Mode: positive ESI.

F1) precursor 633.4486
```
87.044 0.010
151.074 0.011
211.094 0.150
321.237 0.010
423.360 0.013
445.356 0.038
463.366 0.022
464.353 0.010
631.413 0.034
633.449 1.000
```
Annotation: Ion formula probably C39H62NaO5+. This ion alone may not settle the call. Confidence 0.86. It comes off at 522 s.

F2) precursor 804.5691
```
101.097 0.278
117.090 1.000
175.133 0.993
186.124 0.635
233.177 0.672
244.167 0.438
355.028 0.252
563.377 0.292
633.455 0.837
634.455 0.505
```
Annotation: Unknown. It comes off at 522 s.

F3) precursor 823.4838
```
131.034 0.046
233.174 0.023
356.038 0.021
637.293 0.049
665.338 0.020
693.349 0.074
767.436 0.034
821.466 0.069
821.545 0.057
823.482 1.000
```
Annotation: Composition C42H72NaO14+; not identified further. This scan alone may not settle the call. It comes off at 523 s.

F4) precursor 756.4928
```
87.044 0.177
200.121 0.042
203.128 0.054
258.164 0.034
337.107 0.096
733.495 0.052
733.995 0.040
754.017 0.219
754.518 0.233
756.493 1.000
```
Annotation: Ion formula probably C40H70NO12+. This scan alone may not settle the call. It comes off at 523 s.

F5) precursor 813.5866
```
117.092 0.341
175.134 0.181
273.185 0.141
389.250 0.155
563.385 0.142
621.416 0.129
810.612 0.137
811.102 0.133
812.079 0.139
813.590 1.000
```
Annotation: By mass alone: 117.092 C6H13O2+. It comes off at 525 s.

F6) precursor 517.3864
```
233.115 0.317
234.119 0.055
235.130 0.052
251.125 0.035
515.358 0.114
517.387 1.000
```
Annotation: Ion formula probably C30H54NaO5+. This ion alone may not settle the call. Confidence 0.63. It comes off at 526 s.

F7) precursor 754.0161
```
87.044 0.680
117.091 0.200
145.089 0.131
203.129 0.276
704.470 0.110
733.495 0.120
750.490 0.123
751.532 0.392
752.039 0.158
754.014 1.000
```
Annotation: By mass alone: 117.091 C6H13O2+, 87.044 C4H7O2+. It comes off at 526 s.

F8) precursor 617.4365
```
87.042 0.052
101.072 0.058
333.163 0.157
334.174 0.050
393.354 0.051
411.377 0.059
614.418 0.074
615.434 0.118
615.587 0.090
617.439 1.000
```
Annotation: Ion formula probably C35H62NaO7+. This scan alone may not settle the call. It comes off at 529 s.

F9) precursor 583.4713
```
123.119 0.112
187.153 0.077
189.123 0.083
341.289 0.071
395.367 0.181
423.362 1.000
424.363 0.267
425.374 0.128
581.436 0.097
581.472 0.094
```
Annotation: Ion formula probably C38H63O4+. Likely class: Prenol lipids. Confidence 0.87. It comes off at 530 s.

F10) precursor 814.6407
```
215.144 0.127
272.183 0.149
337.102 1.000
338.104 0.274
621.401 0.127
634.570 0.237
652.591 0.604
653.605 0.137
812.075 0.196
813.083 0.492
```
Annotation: Precursor loses C6H10O5 to 652.591. Ion formula probably C46H88NO10+. It comes off at 530 s.

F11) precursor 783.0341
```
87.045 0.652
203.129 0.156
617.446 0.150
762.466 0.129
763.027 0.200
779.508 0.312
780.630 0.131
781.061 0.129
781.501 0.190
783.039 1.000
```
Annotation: Precursor loses HF to 763.027. It comes off at 531 s.

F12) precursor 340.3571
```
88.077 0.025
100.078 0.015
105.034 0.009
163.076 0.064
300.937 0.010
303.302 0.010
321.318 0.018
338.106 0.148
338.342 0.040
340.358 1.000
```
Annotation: Ion formula probably C22H46NO+. It comes off at 531 s.

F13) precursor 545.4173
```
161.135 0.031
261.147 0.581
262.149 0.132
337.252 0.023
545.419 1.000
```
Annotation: Ion formula probably C34H57O5+. This scan alone may not settle the call. Confidence 0.73. It comes off at 532 s.

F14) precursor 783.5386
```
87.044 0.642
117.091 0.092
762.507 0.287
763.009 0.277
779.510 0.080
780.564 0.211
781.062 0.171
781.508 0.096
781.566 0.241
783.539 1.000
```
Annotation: By mass alone: 87.044 C4H7O2+. It comes off at 533 s.

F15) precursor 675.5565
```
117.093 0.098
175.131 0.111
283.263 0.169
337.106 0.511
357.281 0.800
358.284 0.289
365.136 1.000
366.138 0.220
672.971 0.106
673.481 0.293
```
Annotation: Ion formula probably C42H75O6+. This scan alone may not settle the call. It comes off at 534 s.

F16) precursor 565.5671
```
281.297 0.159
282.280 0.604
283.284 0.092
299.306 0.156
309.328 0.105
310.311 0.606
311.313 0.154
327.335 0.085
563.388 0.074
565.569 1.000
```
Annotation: [M+H]+ of C36H72N2O2; probably N-[2-(hexadecanoylamino)ethyl]octadecanamide, CCCCCCCCCCCCCCCCCC(=O)NCCNC(=O)CCCCCCCCCCCCCCC or a near isomer. Likely class: Fatty Acyls. This scan alone may not settle the call. Confidence 0.74. It comes off at 535 s.
Candidates for C36H72N2O2 [M+H]+, with the chance of each: N-[2-(hexadecanoylamino)ethyl]octadecanamide, CCCCCCCCCCCCCCCCCC(=O)NCCNC(=O)CCCCCCCCCCCCCCC: 0.74 | other: 0.26

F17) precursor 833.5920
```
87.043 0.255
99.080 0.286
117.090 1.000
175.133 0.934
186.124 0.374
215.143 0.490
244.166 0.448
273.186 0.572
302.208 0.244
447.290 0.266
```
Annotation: By mass alone: 87.043 C4H7O2+. It comes off at 536 s.

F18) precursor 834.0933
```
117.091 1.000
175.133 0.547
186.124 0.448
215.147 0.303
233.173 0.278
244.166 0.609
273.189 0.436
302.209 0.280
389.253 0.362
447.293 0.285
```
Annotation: By mass alone: 117.091 C6H13O2+. It comes off at 537 s.

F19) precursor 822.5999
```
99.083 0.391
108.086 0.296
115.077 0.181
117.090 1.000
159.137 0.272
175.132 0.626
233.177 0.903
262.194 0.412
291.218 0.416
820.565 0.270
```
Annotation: No annotation. It comes off at 538 s.

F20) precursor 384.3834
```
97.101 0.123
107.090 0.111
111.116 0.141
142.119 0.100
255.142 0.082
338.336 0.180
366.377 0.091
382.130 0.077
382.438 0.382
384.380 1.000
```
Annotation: By mass alone: 97.101 C7H13+. It comes off at 538 s.

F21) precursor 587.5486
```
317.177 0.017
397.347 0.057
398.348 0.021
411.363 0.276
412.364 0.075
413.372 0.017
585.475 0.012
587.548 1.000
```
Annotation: Ion formula probably C36H72N2NaO2+. This ion alone may not settle the call. It comes off at 538 s.

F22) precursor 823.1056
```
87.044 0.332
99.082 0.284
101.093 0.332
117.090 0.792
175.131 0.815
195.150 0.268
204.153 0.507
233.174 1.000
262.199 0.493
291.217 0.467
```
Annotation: By mass alone: 87.044 C4H7O2+. It comes off at 539 s.

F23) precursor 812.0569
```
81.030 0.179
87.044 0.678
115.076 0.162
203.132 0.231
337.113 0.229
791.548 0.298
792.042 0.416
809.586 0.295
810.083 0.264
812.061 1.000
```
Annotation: By mass alone: 115.076 C6H11O2+, 87.044 C4H7O2+. It comes off at 539 s.

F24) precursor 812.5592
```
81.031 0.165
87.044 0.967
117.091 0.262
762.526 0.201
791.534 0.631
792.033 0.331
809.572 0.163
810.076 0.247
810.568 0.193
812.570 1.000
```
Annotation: By mass alone: 117.091 C6H13O2+, 87.044 C4H7O2+. It comes off at 540 s.

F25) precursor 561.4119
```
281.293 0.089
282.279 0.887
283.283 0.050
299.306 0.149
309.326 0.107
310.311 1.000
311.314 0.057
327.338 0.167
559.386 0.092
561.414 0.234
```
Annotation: Formula candidates: C29H57N2O8+ 0.09. It comes off at 540 s.

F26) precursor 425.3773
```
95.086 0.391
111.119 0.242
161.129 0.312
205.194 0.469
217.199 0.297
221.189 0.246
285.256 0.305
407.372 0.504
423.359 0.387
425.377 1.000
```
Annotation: Composition C30H49O+; not identified further. It comes off at 541 s.

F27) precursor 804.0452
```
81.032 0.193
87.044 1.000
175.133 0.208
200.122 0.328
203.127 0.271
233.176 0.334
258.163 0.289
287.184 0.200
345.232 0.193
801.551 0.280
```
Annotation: By mass alone: 87.044 C4H7O2+. It comes off at 541 s.

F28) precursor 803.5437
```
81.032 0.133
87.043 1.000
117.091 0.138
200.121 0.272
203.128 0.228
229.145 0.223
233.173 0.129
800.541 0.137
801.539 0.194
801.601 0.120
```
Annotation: Ion formula probably C48H76NaO8+. Confidence 0.59. It comes off at 543 s.

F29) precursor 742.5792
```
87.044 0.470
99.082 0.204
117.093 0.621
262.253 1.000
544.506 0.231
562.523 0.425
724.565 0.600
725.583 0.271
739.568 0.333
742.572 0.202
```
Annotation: Tentatively the lipid HexCer 36:2;O3 (C42H79NO9, [M+H]+). It comes off at 543 s.

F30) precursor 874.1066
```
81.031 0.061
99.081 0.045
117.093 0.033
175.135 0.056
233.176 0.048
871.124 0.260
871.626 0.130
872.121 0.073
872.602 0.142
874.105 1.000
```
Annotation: By mass alone: 99.081 C6H11O+. It comes off at 544 s.

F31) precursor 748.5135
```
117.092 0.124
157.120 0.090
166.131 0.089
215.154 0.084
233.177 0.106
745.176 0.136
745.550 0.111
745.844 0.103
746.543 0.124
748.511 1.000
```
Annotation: By mass alone: 117.092 C6H13O2+. It comes off at 544 s.

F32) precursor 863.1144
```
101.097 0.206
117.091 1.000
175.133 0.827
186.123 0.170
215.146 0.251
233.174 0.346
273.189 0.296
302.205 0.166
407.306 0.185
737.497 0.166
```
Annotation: By mass alone: 117.091 C6H13O2+, 101.097 C6H13O+. It comes off at 545 s.

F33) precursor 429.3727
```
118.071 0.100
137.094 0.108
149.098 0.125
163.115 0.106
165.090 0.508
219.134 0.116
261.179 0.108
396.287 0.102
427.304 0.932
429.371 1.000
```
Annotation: Ion formula probably C29H49O2+. It comes off at 545 s.

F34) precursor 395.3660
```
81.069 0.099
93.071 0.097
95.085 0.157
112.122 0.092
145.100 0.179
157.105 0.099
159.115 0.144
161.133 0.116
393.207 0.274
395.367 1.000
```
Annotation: Ion formula probably C29H47+. It comes off at 546 s.

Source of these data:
Species: Homo sapiens
Acquired on: maXis
Material: feces
Study: Danone fermentation study
